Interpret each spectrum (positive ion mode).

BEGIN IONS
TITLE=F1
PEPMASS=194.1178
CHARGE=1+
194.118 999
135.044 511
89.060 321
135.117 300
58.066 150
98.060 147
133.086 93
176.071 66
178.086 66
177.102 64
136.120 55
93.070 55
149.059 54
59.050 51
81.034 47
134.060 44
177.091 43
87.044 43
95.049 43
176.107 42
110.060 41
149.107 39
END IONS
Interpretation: C11H16NO2+; most likely C11H15NO2 as [M+H]+. No structure assigned. (p = 0.83). tR 375 s.
Annotated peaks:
  194.118 precursor
  178.086 C10H12NO2+ (CH4 lost)
  177.091 C11H13O2+ (NH3 lost)
  176.107 C11H14NO+ (H2O lost)
  149.059 C9H9O2+ (C2H7N lost)
  135.117 C10H15+ (CHNO2 lost)
  135.044 C8H7O2+ (C3H9N lost)
  134.060 C8H8NO+ (C3H8O lost)
  110.060 C6H8NO+ (C5H8O lost)
  98.060 C5H8NO+ (C6H8O lost)
  95.049 C6H7O+ (C5H9NO lost)
  93.070 C7H9+
  87.044 C4H7O2+
  81.034 C5H5O+
  59.050 C3H7O+
  58.066 C3H8N+

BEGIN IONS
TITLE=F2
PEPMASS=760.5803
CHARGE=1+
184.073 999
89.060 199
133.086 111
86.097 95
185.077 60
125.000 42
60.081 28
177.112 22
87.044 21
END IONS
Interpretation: Fragments with one fitting formula: 133.086 C6H13O3+, 89.060 C4H9O2+, 86.097 C5H12N+. Possible markers: 89.060 (polyethylene glycol unit). tR 371 s.

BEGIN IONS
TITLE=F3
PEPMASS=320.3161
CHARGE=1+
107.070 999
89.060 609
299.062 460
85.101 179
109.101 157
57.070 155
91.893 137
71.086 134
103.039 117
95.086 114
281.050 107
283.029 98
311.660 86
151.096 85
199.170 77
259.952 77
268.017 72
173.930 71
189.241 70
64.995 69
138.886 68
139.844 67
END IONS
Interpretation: Fragments with one fitting formula: 109.101 C8H13+, 107.070 C4H11O3+, 103.039 C4H7O3+, 95.086 C7H11+, 89.060 C4H9O2+, 85.101 C6H13+, 71.086 C5H11+, 57.070 C4H9+. Possible markers: 89.060 (polyethylene glycol unit). tR 369 s.

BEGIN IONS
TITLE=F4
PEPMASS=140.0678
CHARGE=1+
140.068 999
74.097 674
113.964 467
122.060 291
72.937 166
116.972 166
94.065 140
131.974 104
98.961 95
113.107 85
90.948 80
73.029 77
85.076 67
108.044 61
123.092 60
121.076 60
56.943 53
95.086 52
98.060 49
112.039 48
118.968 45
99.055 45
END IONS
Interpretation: Fragments with one fitting formula: 99.055 C4H7N2O+, 98.060 C5H8NO+, 73.029 C3H5O2+. tR 371 s.

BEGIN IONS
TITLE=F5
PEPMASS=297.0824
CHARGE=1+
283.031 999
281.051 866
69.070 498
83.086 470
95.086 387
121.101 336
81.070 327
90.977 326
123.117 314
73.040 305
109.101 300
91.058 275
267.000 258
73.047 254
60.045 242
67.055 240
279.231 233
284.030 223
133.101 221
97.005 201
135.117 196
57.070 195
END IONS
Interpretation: Fragments with one fitting formula: 95.086 C7H11+, 83.086 C6H11+, 81.070 C6H9+, 73.040 C2H5N2O+, 69.070 C5H9+, 67.055 C5H7+, 60.045 C2H6NO+, 57.070 C4H9+. tR 372 s.

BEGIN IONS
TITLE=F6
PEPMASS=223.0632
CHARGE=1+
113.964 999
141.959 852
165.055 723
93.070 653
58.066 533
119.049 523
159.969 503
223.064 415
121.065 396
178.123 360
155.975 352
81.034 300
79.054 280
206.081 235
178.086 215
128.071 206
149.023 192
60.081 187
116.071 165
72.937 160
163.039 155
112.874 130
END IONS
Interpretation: Fragments with one fitting formula: 121.065 C8H9O+, 93.070 C7H9+, 81.034 C5H5O+, 79.054 C6H7+, 58.066 C3H8N+. tR 372 s.

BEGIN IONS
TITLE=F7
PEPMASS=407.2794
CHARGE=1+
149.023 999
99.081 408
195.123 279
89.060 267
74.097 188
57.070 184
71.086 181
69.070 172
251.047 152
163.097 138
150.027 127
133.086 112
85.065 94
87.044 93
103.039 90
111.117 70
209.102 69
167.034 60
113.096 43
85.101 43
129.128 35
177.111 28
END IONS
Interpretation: C24H39O5+; most likely C24H38O5 as [M+H]+. No structure assigned. (p = 0.75). tR 370 s.
Annotated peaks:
  195.123 C8H19O5+
  167.034 C8H7O4+
  163.097 C7H15O4+
  149.023 C8H5O3+
  113.096 C7H13O+
  111.117 C8H15+
  103.039 C4H7O3+
  99.081 C6H11O+
  87.044 C4H7O2+
  85.101 C6H13+
  85.065 C5H9O+
  71.086 C5H11+
  69.070 C5H9+
  57.070 C4H9+

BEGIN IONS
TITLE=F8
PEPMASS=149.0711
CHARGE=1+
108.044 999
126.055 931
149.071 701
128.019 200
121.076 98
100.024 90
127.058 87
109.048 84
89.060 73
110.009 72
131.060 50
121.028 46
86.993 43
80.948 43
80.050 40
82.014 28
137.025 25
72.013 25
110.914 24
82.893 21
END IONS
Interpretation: Composition C8H9N2O+; not identified further. tR 372 s.

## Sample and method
Instrument: Q Exactive
Study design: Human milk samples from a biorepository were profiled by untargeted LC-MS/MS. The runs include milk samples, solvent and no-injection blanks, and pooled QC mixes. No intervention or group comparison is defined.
Run type: blank
Method: no injection blank
Tags: Human milk, Breastmilk
Accession: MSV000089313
